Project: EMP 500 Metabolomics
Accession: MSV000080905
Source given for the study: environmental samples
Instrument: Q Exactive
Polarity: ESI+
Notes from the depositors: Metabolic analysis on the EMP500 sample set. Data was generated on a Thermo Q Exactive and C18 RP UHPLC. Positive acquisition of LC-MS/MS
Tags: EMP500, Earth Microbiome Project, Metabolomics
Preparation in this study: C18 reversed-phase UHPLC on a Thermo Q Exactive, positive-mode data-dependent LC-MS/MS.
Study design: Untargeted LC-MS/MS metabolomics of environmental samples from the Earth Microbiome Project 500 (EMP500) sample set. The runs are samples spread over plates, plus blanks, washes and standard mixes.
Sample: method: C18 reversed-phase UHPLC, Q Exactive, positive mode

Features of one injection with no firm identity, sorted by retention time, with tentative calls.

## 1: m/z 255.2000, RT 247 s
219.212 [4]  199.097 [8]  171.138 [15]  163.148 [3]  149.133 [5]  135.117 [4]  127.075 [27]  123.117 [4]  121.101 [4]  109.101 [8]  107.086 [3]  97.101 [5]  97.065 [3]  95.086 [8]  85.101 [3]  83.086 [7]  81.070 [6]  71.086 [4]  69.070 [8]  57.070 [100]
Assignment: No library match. No formula scored well.

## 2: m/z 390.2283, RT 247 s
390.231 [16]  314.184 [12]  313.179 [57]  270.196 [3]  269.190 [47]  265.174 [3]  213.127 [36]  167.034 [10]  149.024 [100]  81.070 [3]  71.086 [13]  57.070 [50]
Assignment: Tentative composition C22H32NO5+. Estimated probability 0.69.
Peak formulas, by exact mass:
  390.231 = precursor
  313.179 = C20H25O3+ loss of C2H7NO2
  269.190 = C19H25O+
  213.127 = C15H17O+
  167.034 = C8H7O4+
  149.024 = C8H5O3+
  71.086 = C5H11+
  57.070 = C4H9+

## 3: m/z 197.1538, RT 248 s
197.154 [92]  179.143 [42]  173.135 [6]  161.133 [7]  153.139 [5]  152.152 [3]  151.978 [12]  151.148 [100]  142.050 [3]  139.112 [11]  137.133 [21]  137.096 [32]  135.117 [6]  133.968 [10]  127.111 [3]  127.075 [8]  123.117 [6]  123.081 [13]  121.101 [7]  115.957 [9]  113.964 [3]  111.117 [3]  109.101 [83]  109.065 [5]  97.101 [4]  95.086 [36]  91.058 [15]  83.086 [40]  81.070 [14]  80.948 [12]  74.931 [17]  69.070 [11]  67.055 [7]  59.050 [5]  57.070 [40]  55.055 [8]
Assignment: Likely formula C12H20O2 ([M+H]+, ion C12H21O2+). Estimated probability 0.79.
Peak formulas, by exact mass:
  197.154 = precursor
  179.143 = C12H19O+ loss of H2O
  161.133 = C12H17+ loss of 2 H2O
  151.148 = C11H19+ loss of CH2O2
  139.112 = C9H15O+ loss of C3H6O
  137.133 = C10H17+ loss of C2H4O2
  137.096 = C9H13O+ loss of C3H8O
  135.117 = C10H15+ loss of C2H6O2
  127.075 = C7H11O2+ loss of C5H10
  123.117 = C9H15+ loss of C3H6O2
  123.081 = C8H11O+ loss of C4H10O
  121.101 = C9H13+ loss of C3H8O2
  109.101 = C8H13+ loss of C4H8O2
  109.065 = C7H9O+ loss of C5H12O
  97.101 = C7H13+
  95.086 = C7H11+
  83.086 = C6H11+
  81.070 = C6H9+
  69.070 = C5H9+
  67.055 = C5H7+
  59.050 = C3H7O+
  57.070 = C4H9+
  55.055 = C4H7+

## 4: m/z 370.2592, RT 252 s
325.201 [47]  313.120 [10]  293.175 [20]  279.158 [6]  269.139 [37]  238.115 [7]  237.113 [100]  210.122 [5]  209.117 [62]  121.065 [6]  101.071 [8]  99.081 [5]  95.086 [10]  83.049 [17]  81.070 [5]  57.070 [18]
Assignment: Tentative composition C20H36NO5+. Estimated probability 0.60.
Peak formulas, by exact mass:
  325.201 = C18H29O5+ loss of C2H7N
  293.175 = C17H25O4+ loss of C3H11NO
  269.139 = C14H21O5+
  209.117 = C12H17O3+
  121.065 = C8H9O+
  99.081 = C6H11O+
  95.086 = C7H11+
  83.049 = C5H7O+
  81.070 = C6H9+
  57.070 = C4H9+

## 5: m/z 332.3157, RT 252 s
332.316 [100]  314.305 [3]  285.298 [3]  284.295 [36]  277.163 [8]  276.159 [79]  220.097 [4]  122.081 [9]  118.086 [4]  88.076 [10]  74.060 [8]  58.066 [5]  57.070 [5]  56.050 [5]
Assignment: Tentative composition C19H42NO3+.

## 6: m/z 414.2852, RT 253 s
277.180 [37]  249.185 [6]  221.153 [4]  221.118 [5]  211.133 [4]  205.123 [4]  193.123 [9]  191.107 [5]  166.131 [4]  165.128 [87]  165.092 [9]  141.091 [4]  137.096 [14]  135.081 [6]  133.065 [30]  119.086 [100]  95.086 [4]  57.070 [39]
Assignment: Likely formula C22H36O6 ([M+NH4]+, ion C22H40NO6+). Estimated probability 0.85.
Peak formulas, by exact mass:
  249.185 = C16H25O2+
  221.153 = C14H21O2+
  221.118 = C13H17O3+
  205.123 = C13H17O2+
  193.123 = C12H17O2+
  191.107 = C12H15O2+
  165.128 = C11H17O+
  165.092 = C10H13O2+
  137.096 = C9H13O+
  135.081 = C9H11O+
  133.065 = C9H9O+
  119.086 = C9H11+
  57.070 = C4H9+

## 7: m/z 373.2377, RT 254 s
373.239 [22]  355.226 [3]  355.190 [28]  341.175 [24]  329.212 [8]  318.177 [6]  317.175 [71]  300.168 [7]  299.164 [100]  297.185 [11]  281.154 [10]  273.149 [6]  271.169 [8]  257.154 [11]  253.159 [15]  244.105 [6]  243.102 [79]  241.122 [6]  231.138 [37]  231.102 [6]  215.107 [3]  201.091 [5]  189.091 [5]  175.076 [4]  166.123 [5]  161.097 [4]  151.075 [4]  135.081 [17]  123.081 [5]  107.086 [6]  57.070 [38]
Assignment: Likely formula C23H32O4 ([M+H]+, ion C23H33O4+). Estimated probability 0.83.
Peak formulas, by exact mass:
  373.239 = precursor
  329.212 = C21H29O3+ loss of C2H4O
  317.175 = C19H25O4+ loss of C4H8
  299.164 = C19H23O3+ loss of C4H10O
  297.185 = C20H25O2+ loss of C3H8O2
  273.149 = C17H21O3+
  271.169 = C18H23O2+
  257.154 = C17H21O2+
  253.159 = C18H21O+
  243.102 = C15H15O3+
  241.122 = C16H17O2+
  231.138 = C15H19O2+
  231.102 = C14H15O3+
  201.091 = C13H13O2+
  189.091 = C12H13O2+
  135.081 = C9H11O+
  123.081 = C8H11O+
  107.086 = C8H11+
  57.070 = C4H9+

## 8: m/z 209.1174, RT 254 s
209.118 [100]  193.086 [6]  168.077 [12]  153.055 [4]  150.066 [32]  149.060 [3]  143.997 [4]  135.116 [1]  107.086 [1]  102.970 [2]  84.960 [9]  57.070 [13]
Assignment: Tentative composition C12H17O3+.
